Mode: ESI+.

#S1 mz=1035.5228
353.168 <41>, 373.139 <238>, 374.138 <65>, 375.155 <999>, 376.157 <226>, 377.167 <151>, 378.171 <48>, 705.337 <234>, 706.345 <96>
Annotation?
Tentatively the lipid LPG 18:3 (C24H43O9P, [2M+Na]+). Another ion of the same compound would help confirm this. Elutes at 403 s.

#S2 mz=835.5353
109.099 <40> C8H13+, 263.234 <59> C18H31O+, 575.503 <999> C37H67O4+, 576.506 <455>, 577.511 <126>
What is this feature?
Tentatively the lipid PI 34:2 (C43H79O13P, [M+H]+). Elutes at 547 s.

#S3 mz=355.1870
97.064 <108> C6H9O+, 109.064 <64> C7H9O+, 109.102 <89> C8H13+, 123.040 <84>, 123.078 <90>, 137.055 <70> C6H10NaO2+, 209.075 <232>, 217.122 <86> C14H17O2+ (loss of C6H11NaO2), 223.091 <68> C10H16NaO4+ (loss of C10H12), 239.098 <51>, 251.084 <60>, 309.181 <572> C19H26NaO2+ (loss of CH2O2), 310.187 <149>, 355.186 <999> precursor
Identity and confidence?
Tentative composition C20H28NaO4+. Elutes at 427 s.
Candidates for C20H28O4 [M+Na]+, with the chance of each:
- Carnosic acid, CC(C)c1cc2c(c(O)c1O)C1(C(=O)O)CCCC(C)(C)C1CC2 (26%)
- other (74%)

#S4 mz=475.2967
123.040 <52>, 251.046 <993>, 252.048 <139>, 307.108 <999> C16H20O4P+ (loss of C12H24), 308.110 <164>, 363.171 <873> C20H28O4P+ (loss of C8H16), 364.175 <249>, 419.231 <49> C24H36O4P+ (loss of C4H8)
Which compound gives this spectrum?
Likely formula C28H43O4P ([M+H]+, ion C28H44O4P+). Class: Organic phosphoric acids and derivatives. Elutes at 498 s.
Candidates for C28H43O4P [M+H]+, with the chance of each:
- bis(2,4-ditert-butylphenyl) hydrogen phosphate, CC(C)(C)c1ccc(OP(=O)(O)Oc2ccc(C(C)(C)C)cc2C(C)(C)C)c(C(C)(C)C)c1 (30%)
- bis(2,6-ditert-butylphenyl) hydrogen phosphate, CC(C)(C)c1cccc(C(C)(C)C)c1OP(=O)(O)Oc1c(C(C)(C)C)cccc1C(C)(C)C (7%)
- CC(C)(C)CC(C)(C)c1ccc(OP(=O)(O)Oc2ccc(C(C)(C)CC(C)(C)C)cc2)cc1 (4%)
- bis(3,5-ditert-butylphenyl) hydrogen phosphate, CC(C)(C)c1cc(OP(=O)(O)Oc2cc(C(C)(C)C)cc(C(C)(C)C)c2)cc(C(C)(C)C)c1 (3%)
- other (56%)

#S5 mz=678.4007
267.173 <83> C19H23O+, 285.184 <503> C19H25O2+, 286.187 <110>, 303.195 <80>, 307.166 <118> C21H23O2+, 331.189 <861> C20H27O4+, 332.193 <198>, 345.151 <48> C16H25O8+, 353.172 <999> C22H25O4+, 371.183 <90> C22H27O5+
Best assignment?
Tentative composition C40H56NO8+. Another ion of the same compound would help confirm this. Elutes at 397 s.

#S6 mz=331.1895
173.060 <207> C11H9O2+ (loss of C9H18O2), 191.106 <300> C12H15O2+ (loss of C8H12O2), 197.094 <252> C14H13O+ (loss of C6H14O3), 215.105 <999> C14H15O2+ (loss of C6H12O2), 216.111 <153>, 217.121 <146> C14H17O2+ (loss of C6H10O2), 225.126 <361> C16H17O+ (loss of C4H10O3), 226.129 <114>, 229.120 <155> C15H17O2+ (loss of C5H10O2), 243.137 <330> C16H19O2+ (loss of C4H8O2), 245.151 <104> C16H21O2+ (loss of C4H6O2), 267.174 <418> C19H23O+ (loss of CH2O2 + H2O), 268.175 <157>, 285.184 <729> C19H25O2+ (loss of CH2O2)
What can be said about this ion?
Tentatively CC(C)c1cc(O)c2c(c1O)C1CC3C(C)(C)CCCC23C(=O)O1 or a related isomer (C20H26O4, [M+H]+). Class: Prenol lipids. Elutes at 446 s.
Candidates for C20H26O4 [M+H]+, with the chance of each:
- Carnosol, CC(C)c1cc2c(c(O)c1O)C13CCCC(C)(C)C1CC2OC3=O (30%)
- CC(C)c1cc2c(c(O)c1O)C1C3CCC(C)(C)C1CC2OC3=O (5%)
- CC(C)c1cc(O)c2c(c1O)C1CC3C(C)(C)CCCC23C(=O)O1 (4%)
- CC(C)C1=CC(=O)C2=C(CCC3C(C)(C)CCCC23C(=O)O)C1=O (3%)
- other (58%)

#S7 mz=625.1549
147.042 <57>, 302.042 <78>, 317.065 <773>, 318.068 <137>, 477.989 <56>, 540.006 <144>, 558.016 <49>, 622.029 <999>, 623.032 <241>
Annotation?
The ion is C31H29O14+. Some main peaks are unassigned, so the spectrum may be mixed. Elutes at 272 s.

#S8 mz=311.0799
92.048 <194> C6H6N+ (*c1ccc(N)cc1), 108.043 <395> C6H6NO+, 141.052 <44>, 154.059 <117> C6H8N3O2+ (*Nc1cc(OC)nc(OC)n1), 155.066 <68>, 156.009 <362> C6H6NO2S+ (*S(=O)(=O)c1ccc(N)cc1), 156.075 <999> C6H10N3O2+ (*Nc1cc(OC)nc(OC)n1), 157.079 <69>, 173.056 <94>, 218.022 <101> C6H8N3O4S+ (*S(=O)(=O)Nc1cc(OC)nc(OC)n1), 245.102 <107> C12H13N4O2+ (loss of H2O2S), 311.079 <118> precursor
Which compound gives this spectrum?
[M+H]+ of C12H14N4O4S, probably Sulfadimethoxine, COc1cc(NS(=O)(=O)c2ccc(N)cc2)nc(OC)n1. Class: Benzene and substituted derivatives. Elutes at 263 s.
Candidates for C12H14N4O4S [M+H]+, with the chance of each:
- Sulfadimethoxine, COc1cc(NS(=O)(=O)c2ccc(N)cc2)nc(OC)n1 (79%)
- sulphamoprine, COc1cc(OC)nc(NS(=O)(=O)c2ccc(N)cc2)n1 (9%)
- Sulfadoxine, COc1ncnc(NS(=O)(=O)c2ccc(N)cc2)c1OC (5%)
- other (7%)

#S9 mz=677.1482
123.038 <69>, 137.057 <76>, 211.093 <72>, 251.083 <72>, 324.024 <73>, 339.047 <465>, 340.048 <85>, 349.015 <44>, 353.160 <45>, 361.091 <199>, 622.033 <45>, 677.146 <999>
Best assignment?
Likely formula C32H30O15 ([M+Na]+, ion C32H30NaO15+). Class: Flavonoids. This scan alone may not settle the call. Elutes at 271 s.
Candidates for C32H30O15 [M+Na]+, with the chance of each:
- COc1cc(C=CC(=O)OCC2OC(Oc3cc4oc(-c5ccc(O)c(O)c5)cc(=O)c4c(O)c3OC)C(O)C(O)C2O)ccc1O (in silico) (11%)
- COc1cc(C=CC(=O)OCC2OC(Oc3cc(O)c4c(=O)c(O)c(-c5ccc(O)c(OC)c5)oc4c3)C(O)C(O)C2O)ccc1O (7%)
- other (82%)

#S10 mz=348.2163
173.058 <208> C11H9O2+ (loss of C9H21NO2), 191.106 <293> C12H15O2+ (loss of C8H15NO2), 197.094 <216>, 205.122 <174> C13H17O2+ (loss of C7H13NO2), 215.105 <999> C14H15O2+ (loss of C6H15NO2), 216.108 <145>, 217.120 <111> C14H17O2+ (loss of C6H13NO2), 225.126 <451>, 229.121 <157> C15H17O2+ (loss of C5H13NO2), 243.136 <329> C16H19O2+ (loss of C4H11NO2), 267.173 <505> C19H23O+ (loss of CH7NO3), 285.183 <897> C19H25O2+ (loss of CH5NO2), 286.188 <192>, 331.191 <113> C20H27O4+ (loss of NH3)
Identity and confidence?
[M+NH4]+ of C20H26O4; probably Carnosol, CC(C)c1cc2c(c(O)c1O)C13CCCC(C)(C)C1CC2OC3=O or a near isomer. Elutes at 400 s.
Candidates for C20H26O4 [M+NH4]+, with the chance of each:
- Carnosol, CC(C)c1cc2c(c(O)c1O)C13CCCC(C)(C)C1CC2OC3=O (49%)
- CC(C)c1cc(O)c2c(c1O)C1CC3C(C)(C)CCCC23C(=O)O1 (12%)
- CC(C)c1c(O)cc2c(c1O)C1CC3C(C)(C)CCCC23C(=O)O1 (5%)
- other (34%)

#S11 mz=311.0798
92.048 <194> C6H6N+ (*c1ccc(N)cc1), 108.043 <412> C6H6NO+, 141.052 <42>, 154.060 <103> C6H8N3O2+ (*Nc1cc(OC)nc(OC)n1), 155.067 <60>, 156.010 <346> C6H6NO2S+ (*S(=O)(=O)c1ccc(N)cc1), 156.075 <999> C6H10N3O2+ (*Nc1cc(OC)nc(OC)n1), 157.078 <66>, 173.057 <94>, 218.022 <85> C6H8N3O4S+ (*S(=O)(=O)Nc1cc(OC)nc(OC)n1), 230.079 <46>, 245.102 <92> C12H13N4O2+ (loss of H2O2S), 311.080 <145> precursor
What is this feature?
[M+H]+ of C12H14N4O4S, probably Sulfadimethoxine, COc1cc(NS(=O)(=O)c2ccc(N)cc2)nc(OC)n1. Class: Benzene and substituted derivatives. Elutes at 261 s.
Candidates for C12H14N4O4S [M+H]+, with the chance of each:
- Sulfadimethoxine, COc1cc(NS(=O)(=O)c2ccc(N)cc2)nc(OC)n1 (79%)
- sulphamoprine, COc1cc(OC)nc(NS(=O)(=O)c2ccc(N)cc2)n1 (9%)
- Sulfadoxine, COc1ncnc(NS(=O)(=O)c2ccc(N)cc2)c1OC (5%)
- other (7%)

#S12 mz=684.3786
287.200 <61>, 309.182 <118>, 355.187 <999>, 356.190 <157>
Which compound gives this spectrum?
Tentative formulas, best first: C31H58NO15+ (100% of fragment height). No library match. Elutes at 427 s.

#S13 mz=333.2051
149.058 <627> C9H9O2+ (loss of C11H20O2), 157.063 <94> C11H9O+ (loss of C9H20O3), 163.074 <545> C10H11O2+ (loss of C10H18O2), 165.089 <216> C10H13O2+ (loss of C10H16O2), 175.074 <522> C11H11O2+ (loss of C9H18O2), 189.090 <167> C12H13O2+ (loss of C8H16O2), 191.105 <325> C12H15O2+ (loss of C8H14O2), 205.121 <206> C13H17O2+ (loss of C7H12O2), 214.134 <118>, 217.121 <296> C14H17O2+ (loss of C6H12O2), 227.142 <157> C16H19O+ (loss of C4H10O3), 245.152 <999> C16H21O2+ (loss of C4H8O2), 246.156 <148>, 287.199 <232> C19H27O2+ (loss of CH2O2)
Annotation?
Tentatively Carnosic acid, CC(C)c1cc2c(c(O)c1O)C1(C(=O)O)CCCC(C)(C)C1CC2 (C20H28O4, [M+H]+). Class: Prenol lipids. Elutes at 426 s.
Candidates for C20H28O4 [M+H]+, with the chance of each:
- Carnosic acid, CC(C)c1cc2c(c(O)c1O)C1(C(=O)O)CCCC(C)(C)C1CC2 (52%)
- CC(C)c1cc(O)c2c(c1O)CCC1C(C)(C)CCCC21C(=O)O (9%)
- CC(C)c1cc2c(c(O)c1O)C1(OC=O)CCCC(C)(C)C1CC2 (9%)
- other (30%)

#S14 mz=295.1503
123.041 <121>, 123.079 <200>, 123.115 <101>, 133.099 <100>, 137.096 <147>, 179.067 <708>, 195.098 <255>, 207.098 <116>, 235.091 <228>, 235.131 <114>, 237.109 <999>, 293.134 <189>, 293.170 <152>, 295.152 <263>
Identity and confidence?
Losses from the precursor: C6H10O5 to 133.099. Tentative formulas, best first: C16H23O5+ (78% of fragment height). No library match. Elutes at 608 s.

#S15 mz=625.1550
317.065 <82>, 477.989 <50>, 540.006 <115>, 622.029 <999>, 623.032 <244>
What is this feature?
The ion is C31H29O14+. This scan alone may not settle the call. Some main peaks are unassigned, so the spectrum may be mixed. Elutes at 276 s.

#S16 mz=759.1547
139.036 <47>, 163.038 <175> C9H7O3+, 181.048 <53> C9H9O4+, 185.019 <141> C9H6NaO3+, 221.041 <177>, 381.056 <174>, 382.062 <53>, 383.073 <672>, 384.076 <146>, 399.068 <101>, 561.098 <135>, 579.110 <652>, 580.113 <214>, 759.154 <999> precursor
What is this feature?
Likely formula C36H32O17 ([M+Na]+, ion C36H32NaO17+). Another ion of the same compound would help confirm this. Elutes at 240 s.

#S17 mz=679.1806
179.066 <61> C8H12NaO3+, 193.083 <79>, 197.076 <173> C8H14NaO4+, 211.093 <87>, 235.132 <67> C14H19O3+, 267.116 <65>, 271.119 <71>, 277.142 <75> C16H21O4+, 281.144 <62>, 345.150 <89>, 351.083 <999>, 352.092 <134>, 437.193 <616>, 438.195 <95>
Identity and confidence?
Tentative composition C36H32NaO12+. This scan alone may not settle the call. Elutes at 379 s.

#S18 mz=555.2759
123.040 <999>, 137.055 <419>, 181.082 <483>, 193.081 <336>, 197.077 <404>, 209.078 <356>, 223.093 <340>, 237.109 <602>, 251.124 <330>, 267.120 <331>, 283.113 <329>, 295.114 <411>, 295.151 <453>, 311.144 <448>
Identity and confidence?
Tentative formulas, best first: C26H44NaO11+ (100% of fragment height). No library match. Elutes at 632 s.

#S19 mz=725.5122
95.084 <84> C7H11+, 109.100 <88> C8H13+, 123.040 <162>, 197.078 <107> C10H13O4+, 209.077 <99>, 237.108 <112>, 263.236 <86> C18H31O+, 271.115 <79>, 295.151 <83> C16H23O5+, 323.147 <100>, 337.272 <160> C21H37O3+, 599.504 <999>, 600.507 <416>, 601.509 <97>
Best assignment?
[M+H]+ of C41H73O8P; probably CCCCCC=CCC=CCCCCCCCC(=O)OCC(COP(=O)(O)OCC)OC(=O)CCCCCCCC=CCC=CCCCCC or a near isomer. Class: Glycerophospholipids. Elutes at 637 s.
Candidates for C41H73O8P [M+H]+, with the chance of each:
- CCCCCC=CCC=CCCCCCCCC(=O)OCC(COP(=O)(O)OCC)OC(=O)CCCCCCCC=CCC=CCCCCC (21%)
- CCC=CCC=CCC=CCCCCCCCCCC(=O)OC(COC(=O)CCCCCCCC=CCCCCCC)COP(=O)(O)OCC (10%)
- CCCCC=CCCCCCCCC(=O)OCC(COP(=O)(O)OCC)OC(=O)CCCCCCCCC=CCC=CCC=CCCCCC (5%)
- CCCCC=CCC=CCCCCCCCC(=O)OCC(COP(=O)(O)OCC)OC(=O)CCCCCCCC=CCC=CCCCCCC (4%)
- CCCC=CCC=CCCCCCCCC(=O)OCC(COP(=O)(O)OCC)OC(=O)CCCCCCCCCC=CCC=CCCCCC (4%)
- other (56%)

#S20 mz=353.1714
307.165 <733> C19H24NaO2+ (loss of CH2O2), 308.167 <118>, 353.171 <999> precursor
Best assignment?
Likely formula C20H26O4 ([M+Na]+, ion C20H26NaO4+). Elutes at 396 s.

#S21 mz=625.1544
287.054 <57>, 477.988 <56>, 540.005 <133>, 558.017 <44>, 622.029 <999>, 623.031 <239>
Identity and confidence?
The ion is C31H29O14+. This scan alone may not settle the call. Some main peaks are unassigned, so the spectrum may be mixed. Elutes at 264 s.

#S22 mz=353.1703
123.079 <37> C8H11O+, 181.083 <37>, 307.166 <757> C19H24NaO2+ (loss of CH2O2), 308.169 <152>, 309.173 <41>, 353.172 <999> precursor
What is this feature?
Likely formula C20H26O4 ([M+Na]+, ion C20H26NaO4+). Elutes at 392 s.

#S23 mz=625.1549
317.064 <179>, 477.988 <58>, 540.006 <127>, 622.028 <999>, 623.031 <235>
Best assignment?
The ion is C31H29O14+. This scan alone may not settle the call. Some main peaks are unassigned, so the spectrum may be mixed. Elutes at 275 s.

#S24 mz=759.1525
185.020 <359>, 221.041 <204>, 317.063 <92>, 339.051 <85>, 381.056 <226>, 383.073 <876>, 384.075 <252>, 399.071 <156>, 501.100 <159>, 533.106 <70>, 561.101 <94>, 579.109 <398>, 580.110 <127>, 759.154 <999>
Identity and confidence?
Likely formula C36H32O17 ([M+Na]+, ion C36H32NaO17+). Another ion of the same compound would help confirm this. Elutes at 236 s.

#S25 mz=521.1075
111.043 <166> C6H7O2+, 135.042 <356> C8H7O2+, 139.037 <727> C7H7O3+, 163.036 <222> C9H7O3+, 181.048 <277> C9H9O4+, 249.053 <160> C16H9O3+, 253.046 <197> C15H9O4+, 267.065 <239> C16H11O4+, 277.050 <156>, 278.056 <138>, 281.042 <298> C16H9O5+, 295.061 <999>, 296.060 <234>, 323.054 <554> C18H11O6+ (loss of C9H10O5)
Identity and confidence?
Likely formula C27H20O11 ([M+H]+, ion C27H21O11+). Elutes at 235 s.
Candidates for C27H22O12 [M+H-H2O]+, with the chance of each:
- Lithospermic acid, O=C(C=Cc1ccc(O)c2c1C(C(=O)O)C(c1ccc(O)c(O)c1)O2)OC(Cc1ccc(O)c(O)c1)C(=O)O (9%)
- O=C(O)C=Cc1ccc(O)c2c1C(C(=O)OC(Cc1ccc(O)c(O)c1)C(=O)O)C(c1ccc(O)c(O)c1)O2 (8%)
- other (83%)

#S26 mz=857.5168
123.040 <44>, 137.056 <41> C6H10NaO2+, 179.067 <52>, 181.082 <48>, 184.072 <84>, 197.077 <46>, 237.109 <42>, 283.018 <999>, 284.022 <79>, 575.503 <142> C37H67O4+, 576.504 <72>, 597.486 <62>, 857.516 <305> precursor
Identity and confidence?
Tentative composition C43H79NaO13P+. Elutes at 553 s.

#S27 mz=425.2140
123.040 <487>, 177.086 <301> C9H14NaO2+, 179.066 <415> C8H12NaO3+, 181.081 <200>, 193.081 <283>, 195.099 <258>, 209.075 <232>, 223.092 <224>, 235.133 <202> C14H19O3+ (loss of C6H15NaO5), 237.107 <999>, 251.121 <214> C12H20NaO4+ (loss of C8H14O4), 267.120 <219>, 295.152 <352>, 425.212 <340> precursor
Identity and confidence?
Likely formula C20H34O8 ([M+Na]+, ion C20H34NaO8+). Elutes at 613 s.

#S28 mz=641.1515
163.037 <73> C9H7O3+, 302.042 <65>, 303.049 <237> C15H11O7+, 304.052 <45>, 317.064 <999> C16H13O7+, 318.068 <169>
What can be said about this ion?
Likely formula C31H29O15 ([M]+, ion C31H29O15+). Class: Flavonoids. Elutes at 255 s.
Candidates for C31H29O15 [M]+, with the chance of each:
- COc1cc(-c2[o+]c3cc(O)cc(O)c3cc2OC2OC(COC(=O)C=Cc3ccc(O)c(O)c3)C(O)C(O)C2O)cc(O)c1O (46%)
- other (54%)

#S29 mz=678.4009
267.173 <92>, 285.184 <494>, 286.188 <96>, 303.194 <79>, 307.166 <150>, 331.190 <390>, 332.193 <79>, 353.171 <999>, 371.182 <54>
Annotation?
Tentative formulas, best first: C33H60NO13+ (98% of fragment height); C40H56NO8+ (98% of fragment height). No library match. Elutes at 401 s.

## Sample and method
Source given for the study: food metagenome
MS platform: maXis
Extract: ethanol
Method: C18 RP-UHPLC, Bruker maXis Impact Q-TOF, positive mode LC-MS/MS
Material: food and beverage
Project: Global Foodomics dataset 3500
Accession: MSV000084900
